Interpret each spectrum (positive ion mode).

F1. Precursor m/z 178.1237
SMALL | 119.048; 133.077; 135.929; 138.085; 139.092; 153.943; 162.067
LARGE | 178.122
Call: Ion formula C11H16NO+; adduct and structure open. This scan alone may not settle the call. Observed at 711 s.

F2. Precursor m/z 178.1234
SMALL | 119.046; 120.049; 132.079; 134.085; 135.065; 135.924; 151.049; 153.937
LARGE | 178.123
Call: Ion formula C11H16NO+; adduct and structure open. This scan alone may not settle the call. Observed at 711 s.

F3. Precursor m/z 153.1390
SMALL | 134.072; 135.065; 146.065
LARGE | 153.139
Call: Tentative composition C9H17N2+. This scan alone may not settle the call. Observed at 712 s.

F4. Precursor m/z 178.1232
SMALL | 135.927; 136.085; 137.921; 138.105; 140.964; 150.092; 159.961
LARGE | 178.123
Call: Neutral losses: C2H4 to 150.092. Ion formula C11H16NO+; adduct and structure open. This scan alone may not settle the call. Observed at 713 s.

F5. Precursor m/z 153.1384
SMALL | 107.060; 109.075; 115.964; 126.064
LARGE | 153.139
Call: Tentative composition C9H17N2+. Observed at 713 s.

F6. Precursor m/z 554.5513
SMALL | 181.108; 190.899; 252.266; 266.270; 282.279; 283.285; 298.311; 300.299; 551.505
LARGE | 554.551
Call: Tentative composition C35H72NO3+. This spectrum alone may not be enough to confirm it. Observed at 714 s.

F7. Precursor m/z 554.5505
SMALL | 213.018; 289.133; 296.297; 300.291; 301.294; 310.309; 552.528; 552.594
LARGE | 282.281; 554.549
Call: Candidate ion formulas, none certain: C35H72NO3+ (score 0.42, explains 48%). Observed at 715 s.

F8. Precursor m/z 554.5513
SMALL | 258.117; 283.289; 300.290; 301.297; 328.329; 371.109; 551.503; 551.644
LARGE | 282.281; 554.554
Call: Candidate ion formulas, none certain: C35H72NO3+ (score 0.37, explains 49%). Observed at 716 s.

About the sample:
Mass spectrometer: maXis
Run type: blank
Data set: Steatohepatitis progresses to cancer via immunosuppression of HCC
